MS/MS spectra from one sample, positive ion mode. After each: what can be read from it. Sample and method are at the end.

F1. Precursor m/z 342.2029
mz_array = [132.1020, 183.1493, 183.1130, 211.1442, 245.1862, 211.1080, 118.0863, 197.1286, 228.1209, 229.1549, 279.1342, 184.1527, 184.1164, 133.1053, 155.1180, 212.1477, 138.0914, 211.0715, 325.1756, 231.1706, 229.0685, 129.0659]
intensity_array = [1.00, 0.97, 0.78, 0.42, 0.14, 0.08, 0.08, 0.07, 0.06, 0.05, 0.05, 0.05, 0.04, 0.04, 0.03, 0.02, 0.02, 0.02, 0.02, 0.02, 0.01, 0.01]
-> Likely formula C16H27N3O5 ([M+H]+, ion C16H28N3O5+). (p = 0.80). RT = 2.8 min.
Annotated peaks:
279.1342 = C14H19N2O4+ loss of C2H9NO
245.1862 = C12H25N2O3+ loss of C4H3NO2
229.1549 = C11H21N2O3+
211.1442 = C11H19N2O2+
211.1080 = C10H15N2O3+
197.1286 = C10H17N2O2+
183.1493 = C10H19N2O+
183.1130 = C9H15N2O2+
132.1020 = C6H14NO2+
118.0863 = C5H12NO2+

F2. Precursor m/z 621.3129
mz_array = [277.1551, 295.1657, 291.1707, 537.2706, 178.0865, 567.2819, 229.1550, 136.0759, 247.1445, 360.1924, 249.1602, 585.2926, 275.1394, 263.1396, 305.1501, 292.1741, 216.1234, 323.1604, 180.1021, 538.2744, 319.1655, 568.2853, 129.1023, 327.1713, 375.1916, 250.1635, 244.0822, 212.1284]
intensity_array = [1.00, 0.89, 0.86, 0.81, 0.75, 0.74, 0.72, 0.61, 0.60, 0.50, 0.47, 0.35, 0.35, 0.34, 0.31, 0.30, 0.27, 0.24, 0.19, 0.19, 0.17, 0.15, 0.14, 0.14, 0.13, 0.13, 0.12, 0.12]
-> Candidate ion formulas, none certain: C30H45N4O10+ (score 0.12, explains 100%). Losses from the precursor: 2 H2O to 585.2926, 3 H2O to 567.2819. Low-mass fragments fit 136.0759 C8H10NO+. Commonly read as 136.0759 (tyrosine immonium), though other structures fit. RT = 3.0 min

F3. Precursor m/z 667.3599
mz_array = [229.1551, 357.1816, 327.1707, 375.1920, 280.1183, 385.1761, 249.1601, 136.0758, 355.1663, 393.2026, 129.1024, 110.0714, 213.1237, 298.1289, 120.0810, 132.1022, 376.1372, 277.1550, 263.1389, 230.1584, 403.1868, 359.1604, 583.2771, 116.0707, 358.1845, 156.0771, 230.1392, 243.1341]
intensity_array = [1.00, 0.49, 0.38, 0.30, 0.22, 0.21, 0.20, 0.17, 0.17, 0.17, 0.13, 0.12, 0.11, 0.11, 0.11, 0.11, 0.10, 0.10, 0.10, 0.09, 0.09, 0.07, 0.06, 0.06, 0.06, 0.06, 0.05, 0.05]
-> Low-mass fragments fit 156.0771 C6H10N3O2+, 136.0758 C8H10NO+, 132.1022 C6H14NO2+, 116.0707 C5H10NO2+, 110.0714 C5H8N3+. Commonly read as 136.0758 (tyrosine immonium), though other structures fit. RT = 3.0 min

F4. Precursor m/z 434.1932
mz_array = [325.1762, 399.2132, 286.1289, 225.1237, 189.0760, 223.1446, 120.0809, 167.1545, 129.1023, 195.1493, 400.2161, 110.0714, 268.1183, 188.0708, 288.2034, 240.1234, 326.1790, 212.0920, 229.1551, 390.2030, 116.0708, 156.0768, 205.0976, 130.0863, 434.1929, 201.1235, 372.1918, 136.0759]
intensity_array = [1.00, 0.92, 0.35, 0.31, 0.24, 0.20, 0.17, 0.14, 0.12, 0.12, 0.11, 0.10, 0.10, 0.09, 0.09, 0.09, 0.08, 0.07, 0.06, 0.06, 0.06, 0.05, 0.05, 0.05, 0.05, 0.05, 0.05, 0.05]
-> Best ion formula, uncertain: C21H28N3O7+. This scan alone may not settle the call. (p = 0.73). RT = 2.9 min.
Annotated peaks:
434.1929 = C21H28N3O7+ precursor
390.2030 = C20H28N3O5+ loss of CO2
372.1918 = C20H26N3O4+ loss of CH2O3
325.1762 = C16H25N2O5+
286.1289 = C13H20NO6+
268.1183 = C13H18NO5+
240.1234 = C12H18NO4+
229.1551 = C11H21N2O3+
225.1237 = C11H17N2O3+
223.1446 = C12H19N2O2+
212.0920 = C10H14NO4+
205.0976 = C11H13N2O2+
201.1235 = C9H17N2O3+
195.1493 = C11H19N2O+
189.0760 = C8H13O5+
188.0708 = C11H10NO2+
167.1545 = C10H19N2+
156.0768 = C6H10N3O2+
136.0759 = C8H10NO+
130.0863 = C6H12NO2+
116.0708 = C5H10NO2+
110.0714 = C5H8N3+

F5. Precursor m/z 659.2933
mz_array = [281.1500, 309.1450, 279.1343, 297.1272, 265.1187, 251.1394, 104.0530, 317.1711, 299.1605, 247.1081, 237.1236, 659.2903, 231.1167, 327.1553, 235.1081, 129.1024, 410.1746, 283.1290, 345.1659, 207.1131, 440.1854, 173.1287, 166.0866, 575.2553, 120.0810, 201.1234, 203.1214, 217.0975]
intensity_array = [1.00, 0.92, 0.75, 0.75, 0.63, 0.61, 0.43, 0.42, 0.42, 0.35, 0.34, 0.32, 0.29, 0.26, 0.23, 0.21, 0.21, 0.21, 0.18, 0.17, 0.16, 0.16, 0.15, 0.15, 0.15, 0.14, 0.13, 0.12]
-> Best ion formula, uncertain: C29H47N4O11S+. (p = 0.53). RT = 3.0 min.
Annotated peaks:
659.2903 = C29H47N4O11S+ precursor
575.2553 = C28H39N4O7S+ loss of CH8O4
440.1854 = C20H30N3O6S+
410.1746 = C19H28N3O5S+
345.1659 = C15H25N2O7+
327.1553 = C15H23N2O6+
317.1711 = C14H25N2O6+
309.1450 = C15H21N2O5+
299.1605 = C14H23N2O5+
283.1290 = C13H19N2O5+
281.1500 = C14H21N2O4+
279.1343 = C14H19N2O4+
265.1187 = C13H17N2O4+
251.1394 = C13H19N2O3+
247.1081 = C13H15N2O3+
237.1236 = C12H17N2O3+
235.1081 = C12H15N2O3+
217.0975 = C12H13N2O2+
207.1131 = C11H15N2O2+
203.1214 = C9H19N2OS+
201.1234 = C9H17N2O3+
173.1287 = C8H17N2O2+
166.0866 = C9H12NO2+
104.0530 = C4H10NS+

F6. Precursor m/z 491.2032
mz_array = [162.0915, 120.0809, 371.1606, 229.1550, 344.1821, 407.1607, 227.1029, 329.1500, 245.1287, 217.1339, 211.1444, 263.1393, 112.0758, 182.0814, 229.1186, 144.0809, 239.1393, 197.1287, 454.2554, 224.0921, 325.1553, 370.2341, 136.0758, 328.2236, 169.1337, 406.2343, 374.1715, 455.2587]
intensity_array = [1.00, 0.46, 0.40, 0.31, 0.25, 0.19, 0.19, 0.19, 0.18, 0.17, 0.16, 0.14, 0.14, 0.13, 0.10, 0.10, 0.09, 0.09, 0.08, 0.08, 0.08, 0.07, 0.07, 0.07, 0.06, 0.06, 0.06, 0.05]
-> Likely formula C24H30N2O9 ([M+H]+, ion C24H31N2O9+). (p = 0.70). RT = 2.8 min.
Annotated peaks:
407.1607 = C23H23N2O5+ loss of CH8O4
371.1606 = C20H23N2O5+
329.1500 = C18H21N2O4+
325.1553 = C19H21N2O3+
263.1393 = C14H19N2O3+
245.1287 = C14H17N2O2+
239.1393 = C12H19N2O3+
229.1550 = C11H21N2O3+
229.1186 = C10H17N2O4+
227.1029 = C10H15N2O4+
224.0921 = C11H14NO4+
217.1339 = C13H17N2O+
211.1444 = C11H19N2O2+
197.1287 = C10H17N2O2+
182.0814 = C9H12NO3+
169.1337 = C9H17N2O+
162.0915 = C10H12NO+
144.0809 = C10H10N+
136.0758 = C8H10NO+
112.0758 = C6H10NO+

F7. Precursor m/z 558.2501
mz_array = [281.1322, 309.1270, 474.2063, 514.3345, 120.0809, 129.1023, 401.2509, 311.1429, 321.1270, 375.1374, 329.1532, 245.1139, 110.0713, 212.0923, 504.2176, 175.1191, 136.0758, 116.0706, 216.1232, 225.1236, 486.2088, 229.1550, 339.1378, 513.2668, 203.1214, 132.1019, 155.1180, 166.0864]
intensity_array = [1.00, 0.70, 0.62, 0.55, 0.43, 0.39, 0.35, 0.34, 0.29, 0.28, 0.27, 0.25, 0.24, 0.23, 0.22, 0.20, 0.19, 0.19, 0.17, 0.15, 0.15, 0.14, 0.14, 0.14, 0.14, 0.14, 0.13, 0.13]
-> Losses from the precursor: 3 H2O to 504.2176. Low-mass fragments fit 155.1180 C8H15N2O+, 136.0758 C8H10NO+, 132.1019 C6H14NO2+, 116.0706 C5H10NO2+, 110.0713 C5H8N3+. Commonly read as 136.0758 (tyrosine immonium), 110.0713 (histidine immonium), though other structures fit. RT = 2.8 min

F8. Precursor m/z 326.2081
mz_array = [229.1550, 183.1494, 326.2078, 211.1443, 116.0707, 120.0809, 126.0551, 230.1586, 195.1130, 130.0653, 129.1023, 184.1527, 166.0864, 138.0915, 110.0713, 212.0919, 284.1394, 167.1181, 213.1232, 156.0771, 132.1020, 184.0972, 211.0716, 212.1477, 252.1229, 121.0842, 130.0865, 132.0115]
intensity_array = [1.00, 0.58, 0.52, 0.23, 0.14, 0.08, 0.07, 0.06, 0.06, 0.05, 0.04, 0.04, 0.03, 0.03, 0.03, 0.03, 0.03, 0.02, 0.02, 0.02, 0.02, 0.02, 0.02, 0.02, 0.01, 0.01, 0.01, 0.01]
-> [M+H]+ of C16H27N3O4; a weak lead is Pro-Pro-Ile, CCC(C)C(NC(=O)C1CCCN1C(=O)C1CCCN1)C(=O)O or something close to it. Class: Polypeptides. (p = 0.51). RT = 2.8 min.
Annotated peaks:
326.2078 = C16H28N3O4+ precursor
229.1550 = C11H21N2O3+ loss of C5H7NO
211.1443 = C11H19N2O2+
195.1130 = C10H15N2O2+
183.1494 = C10H19N2O+
130.0653 = C9H8N+
126.0551 = C6H8NO2+
116.0707 = C5H10NO2+
Ranked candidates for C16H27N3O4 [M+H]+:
Pro-Ile-Pro, CCC(C)C(NC(=O)C1CCCN1)C(=O)N1CCCC1C(=O)O (20%)
Pro-Pro-Ile, CCC(C)C(NC(=O)C1CCCN1C(=O)C1CCCN1)C(=O)O (11%)
Pro-Leu-Pro, CC(C)CC(NC(=O)C1CCCN1)C(=O)N1CCCC1C(=O)O (8%)
Pro-Pro-Leu, CC(C)CC(NC(=O)C1CCCN1C(=O)C1CCCN1)C(=O)O (5%)
other (56%)

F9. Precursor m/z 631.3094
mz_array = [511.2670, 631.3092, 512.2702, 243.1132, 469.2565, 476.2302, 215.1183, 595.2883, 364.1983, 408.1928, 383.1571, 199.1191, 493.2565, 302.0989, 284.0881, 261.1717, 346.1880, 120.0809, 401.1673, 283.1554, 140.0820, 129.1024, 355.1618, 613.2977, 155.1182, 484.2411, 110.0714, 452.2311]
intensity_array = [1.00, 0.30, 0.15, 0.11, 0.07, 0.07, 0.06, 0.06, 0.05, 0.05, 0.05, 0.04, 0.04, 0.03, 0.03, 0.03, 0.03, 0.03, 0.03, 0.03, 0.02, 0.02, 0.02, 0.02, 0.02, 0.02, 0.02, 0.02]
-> Best ion formula, uncertain: C30H43N6O9+. (p = 0.67). RT = 2.9 min.
Annotated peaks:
631.3092 = C30H43N6O9+ precursor
595.2883 = C30H39N6O7+ loss of 2 H2O
469.2565 = C24H33N6O4+
408.1928 = C23H26N3O4+
383.1571 = C16H23N4O7+
243.1132 = C14H15N2O2+
215.1183 = C13H15N2O+

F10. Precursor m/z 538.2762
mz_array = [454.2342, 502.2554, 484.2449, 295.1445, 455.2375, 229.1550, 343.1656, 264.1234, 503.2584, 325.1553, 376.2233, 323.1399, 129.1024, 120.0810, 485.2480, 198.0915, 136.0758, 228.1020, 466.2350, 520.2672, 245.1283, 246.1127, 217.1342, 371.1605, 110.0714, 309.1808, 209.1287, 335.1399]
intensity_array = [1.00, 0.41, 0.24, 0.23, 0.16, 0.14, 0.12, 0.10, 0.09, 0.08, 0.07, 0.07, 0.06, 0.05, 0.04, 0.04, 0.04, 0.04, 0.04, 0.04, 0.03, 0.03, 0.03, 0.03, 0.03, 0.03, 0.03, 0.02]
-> Candidate ion formulas, none certain: C26H40N3O9+ (score 0.68, explains 87%). The first would be C26H39N3O9 as [M+H]+. If C26H40N3O9+: peaks explained: 502.2554 C26H36N3O7+, 484.2449 C26H34N3O6+, 454.2342 C25H32N3O5+, 376.2233 C20H30N3O4+, 343.1656 C19H23N2O4+, 295.1445 C18H19N2O2+, 264.1234 C14H18NO4+, 229.1550 C11H21N2O3+, 198.0915 C13H12NO+, 136.0758 C8H10NO+. Losses from the precursor: 2 H2O to 502.2554, 3 H2O to 484.2449. RT = 2.9 min

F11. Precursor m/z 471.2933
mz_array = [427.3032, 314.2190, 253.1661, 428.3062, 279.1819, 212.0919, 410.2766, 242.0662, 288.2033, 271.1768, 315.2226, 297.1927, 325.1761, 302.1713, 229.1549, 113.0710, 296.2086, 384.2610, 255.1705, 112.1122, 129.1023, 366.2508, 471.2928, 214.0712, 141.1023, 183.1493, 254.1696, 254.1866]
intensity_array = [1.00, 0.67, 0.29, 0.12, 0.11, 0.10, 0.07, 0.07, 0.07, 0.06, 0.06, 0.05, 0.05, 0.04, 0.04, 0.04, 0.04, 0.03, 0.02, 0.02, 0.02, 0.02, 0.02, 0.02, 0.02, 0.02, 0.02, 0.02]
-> Losses from the precursor: CO2 to 427.3032. RT = 2.8 min

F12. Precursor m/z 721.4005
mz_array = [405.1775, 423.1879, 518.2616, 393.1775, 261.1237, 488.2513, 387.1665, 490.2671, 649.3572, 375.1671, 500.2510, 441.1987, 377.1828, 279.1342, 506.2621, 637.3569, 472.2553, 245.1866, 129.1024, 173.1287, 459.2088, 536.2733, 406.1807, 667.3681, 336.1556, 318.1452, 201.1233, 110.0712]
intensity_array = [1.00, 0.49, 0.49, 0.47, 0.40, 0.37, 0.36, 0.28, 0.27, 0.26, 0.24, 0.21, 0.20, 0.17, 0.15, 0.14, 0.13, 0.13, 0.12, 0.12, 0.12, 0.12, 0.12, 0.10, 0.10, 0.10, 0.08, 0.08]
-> Losses from the precursor: 3 H2O to 667.3681. Low-mass fragments fit 173.1287 C8H17N2O2+, 110.0712 C5H8N3+. RT = 3.0 min

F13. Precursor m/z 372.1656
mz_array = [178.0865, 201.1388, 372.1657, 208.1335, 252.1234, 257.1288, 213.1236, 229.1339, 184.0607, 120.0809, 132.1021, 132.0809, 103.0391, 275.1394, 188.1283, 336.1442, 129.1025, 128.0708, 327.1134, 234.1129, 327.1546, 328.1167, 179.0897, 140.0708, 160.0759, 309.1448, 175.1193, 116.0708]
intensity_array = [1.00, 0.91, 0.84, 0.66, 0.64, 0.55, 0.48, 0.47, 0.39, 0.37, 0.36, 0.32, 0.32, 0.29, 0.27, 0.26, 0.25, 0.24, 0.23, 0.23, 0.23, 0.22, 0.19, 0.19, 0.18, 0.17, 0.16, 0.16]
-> Likely formula C17H25NO8 ([M+H]+, ion C17H26NO8+). This scan alone may not settle the call. (p = 0.87). RT = 2.9 min.
Annotated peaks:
372.1657 = C17H26NO8+ precursor
336.1442 = C17H22NO6+ loss of 2 H2O
328.1167 = C15H20O8+•
252.1234 = C13H18NO4+
234.1129 = C13H16NO3+
208.1335 = C12H18NO2+
188.1283 = C9H18NO3+
184.0607 = C8H10NO4+
178.0865 = C10H12NO2+
160.0759 = C10H10NO+
140.0708 = C7H10NO2+
132.1021 = C6H14NO2+
132.0809 = C9H10N+
128.0708 = C6H10NO2+
116.0708 = C5H10NO2+
103.0391 = C4H7O3+

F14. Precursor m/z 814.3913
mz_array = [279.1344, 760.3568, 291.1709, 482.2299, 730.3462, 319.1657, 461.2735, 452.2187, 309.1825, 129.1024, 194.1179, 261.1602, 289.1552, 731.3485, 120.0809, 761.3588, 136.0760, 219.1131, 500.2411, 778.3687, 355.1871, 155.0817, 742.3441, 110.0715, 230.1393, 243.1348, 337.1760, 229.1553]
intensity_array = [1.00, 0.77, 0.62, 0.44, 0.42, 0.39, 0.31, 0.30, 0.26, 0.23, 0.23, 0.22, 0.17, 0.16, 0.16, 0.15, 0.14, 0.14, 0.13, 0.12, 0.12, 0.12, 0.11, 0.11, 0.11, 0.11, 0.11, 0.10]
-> Losses from the precursor: 2 H2O to 778.3687. Low-mass fragments fit 155.0817 C7H11N2O2+, 136.0760 C8H10NO+, 110.0715 C5H8N3+. RT = 2.9 min

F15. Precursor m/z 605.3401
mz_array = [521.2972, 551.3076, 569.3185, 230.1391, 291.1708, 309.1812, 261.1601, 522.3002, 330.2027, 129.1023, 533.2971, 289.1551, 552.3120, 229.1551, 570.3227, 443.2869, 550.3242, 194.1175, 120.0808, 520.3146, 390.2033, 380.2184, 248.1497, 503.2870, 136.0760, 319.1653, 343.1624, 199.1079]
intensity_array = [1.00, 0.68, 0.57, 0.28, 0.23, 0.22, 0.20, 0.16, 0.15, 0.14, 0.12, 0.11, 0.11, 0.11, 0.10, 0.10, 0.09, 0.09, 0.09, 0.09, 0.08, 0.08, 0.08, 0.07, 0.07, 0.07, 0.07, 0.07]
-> Losses from the precursor: 2 H2O to 569.3185, 3 H2O to 551.3076. Low-mass fragments fit 136.0760 C8H10NO+. RT = 2.8 min

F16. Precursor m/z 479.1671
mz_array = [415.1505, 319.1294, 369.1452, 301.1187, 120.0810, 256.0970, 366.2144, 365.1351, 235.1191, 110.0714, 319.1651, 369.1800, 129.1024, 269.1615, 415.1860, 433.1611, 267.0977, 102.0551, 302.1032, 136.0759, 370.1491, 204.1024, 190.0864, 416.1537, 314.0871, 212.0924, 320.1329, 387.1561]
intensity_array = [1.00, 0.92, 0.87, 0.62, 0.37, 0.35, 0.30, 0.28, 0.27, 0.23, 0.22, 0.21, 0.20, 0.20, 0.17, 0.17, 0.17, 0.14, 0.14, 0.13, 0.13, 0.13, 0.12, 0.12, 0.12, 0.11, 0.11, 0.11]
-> Likely formula C22H26N2O10 ([M+H]+, ion C22H27N2O10+). This scan alone may not settle the call. (p = 0.76). RT = 2.9 min.
Annotated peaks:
433.1611 = C21H25N2O8+ loss of CH2O2
415.1505 = C21H23N2O7+ loss of CH2O2 + H2O
387.1561 = C20H23N2O6+ loss of C2H4O4
369.1452 = C20H21N2O5+
365.1351 = C17H21N2O7+
319.1651 = C17H23N2O4+
319.1294 = C16H19N2O5+
314.0871 = C13H16NO8+
302.1032 = C16H16NO5+
301.1187 = C16H17N2O4+
269.1615 = C14H23NO4+•
267.0977 = C12H15N2O5+
256.0970 = C15H14NO3+
212.0924 = C10H14NO4+
204.1024 = C12H14NO2+
190.0864 = C11H12NO2+
136.0759 = C8H10NO+
102.0551 = C4H8NO2+

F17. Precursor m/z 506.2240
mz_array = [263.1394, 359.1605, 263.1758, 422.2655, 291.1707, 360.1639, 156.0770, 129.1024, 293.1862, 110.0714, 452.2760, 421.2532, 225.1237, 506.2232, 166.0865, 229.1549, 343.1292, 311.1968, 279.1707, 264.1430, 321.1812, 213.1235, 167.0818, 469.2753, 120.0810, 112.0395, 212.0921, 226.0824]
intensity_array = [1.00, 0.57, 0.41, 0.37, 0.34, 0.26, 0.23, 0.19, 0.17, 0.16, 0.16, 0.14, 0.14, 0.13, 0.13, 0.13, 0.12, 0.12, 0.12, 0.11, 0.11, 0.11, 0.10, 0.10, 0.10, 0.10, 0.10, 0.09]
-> Likely formula C23H31N5O8 ([M+H]+, ion C23H32N5O8+). This scan alone may not settle the call. (p = 0.76). RT = 2.8 min.
Annotated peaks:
506.2232 = C23H32N5O8+ precursor
359.1605 = C19H23N2O5+
343.1292 = C18H19N2O5+
321.1812 = C17H25N2O4+
311.1968 = C16H27N2O4+
293.1862 = C16H25N2O3+
291.1707 = C16H23N2O3+
279.1707 = C15H23N2O3+
263.1758 = C15H23N2O2+
263.1394 = C14H19N2O3+
229.1549 = C11H21N2O3+
226.0824 = C9H12N3O4+
225.1237 = C11H17N2O3+
213.1235 = C10H17N2O3+
212.0921 = C10H14NO4+
167.0818 = C8H11N2O2+
166.0865 = C9H12NO2+
156.0770 = C6H10N3O2+
112.0395 = C5H6NO2+
110.0714 = C5H8N3+
Ranked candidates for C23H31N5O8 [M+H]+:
CC(=O)NC(CO)C(=O)NC(CC(N)=O)C(=O)N1CCCC1C(=O)NC(Cc1ccccc1)C(=O)O (in silico) (12%)
other (88%)

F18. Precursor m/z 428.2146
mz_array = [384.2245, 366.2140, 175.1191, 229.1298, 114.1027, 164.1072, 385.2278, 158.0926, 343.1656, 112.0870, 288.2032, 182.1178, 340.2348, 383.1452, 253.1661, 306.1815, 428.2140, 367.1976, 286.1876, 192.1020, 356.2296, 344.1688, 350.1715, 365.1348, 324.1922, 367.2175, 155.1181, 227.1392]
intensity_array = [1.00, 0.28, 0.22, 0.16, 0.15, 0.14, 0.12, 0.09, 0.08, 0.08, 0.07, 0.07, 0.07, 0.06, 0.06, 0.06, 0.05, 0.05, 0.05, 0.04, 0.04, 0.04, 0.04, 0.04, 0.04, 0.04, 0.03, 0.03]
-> Candidate ion formulas, none certain: C18H30N5O7+ (score 0.23, explains 91%). Losses from the precursor: CO2 to 384.2245. Low-mass fragments fit 164.1072 C10H14NO+, 158.0926 C6H12N3O2+, 114.1027 C5H12N3+, 112.0870 C5H10N3+. RT = 2.8 min

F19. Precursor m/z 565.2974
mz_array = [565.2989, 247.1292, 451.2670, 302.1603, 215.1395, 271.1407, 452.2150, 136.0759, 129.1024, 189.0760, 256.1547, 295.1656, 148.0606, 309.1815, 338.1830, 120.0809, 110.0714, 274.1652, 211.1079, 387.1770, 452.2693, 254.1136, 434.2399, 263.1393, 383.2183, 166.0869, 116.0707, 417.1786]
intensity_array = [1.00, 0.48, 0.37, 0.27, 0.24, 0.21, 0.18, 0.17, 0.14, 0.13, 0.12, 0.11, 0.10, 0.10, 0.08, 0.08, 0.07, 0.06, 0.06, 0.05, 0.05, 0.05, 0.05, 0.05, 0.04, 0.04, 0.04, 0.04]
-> Likely formula C26H40N6O8 ([M+H]+, ion C26H41N6O8+). (p = 0.75). RT = 2.9 min.
Annotated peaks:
565.2989 = C26H41N6O8+ precursor
452.2150 = C20H30N5O7+
451.2670 = C21H35N6O5+
434.2399 = C21H32N5O5+
338.1830 = C15H24N5O4+
295.1656 = C15H23N2O4+
274.1652 = C13H24NO5+
271.1407 = C11H19N4O4+
263.1393 = C14H19N2O3+
256.1547 = C13H22NO4+
254.1136 = C11H16N3O4+
247.1292 = C10H19N2O5+
215.1395 = C10H19N2O3+
211.1079 = C10H15N2O3+
189.0760 = C8H13O5+
166.0869 = C9H12NO2+
148.0606 = C5H10NO4+
136.0759 = C8H10NO+
116.0707 = C5H10NO2+
110.0714 = C5H8N3+

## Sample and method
Organism or sample type: Methylibium sp. YR605
Acquired on: Q Exactive
Medium: R2A
Material: culture supernatant
Strain: Methylibium sp. YR605
Method: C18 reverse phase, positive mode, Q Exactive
Extract: methanol-water (1:1)
Project: Populus trees 153 microbial isolates
Tags: Populus tree, Plant-microbiome
Repository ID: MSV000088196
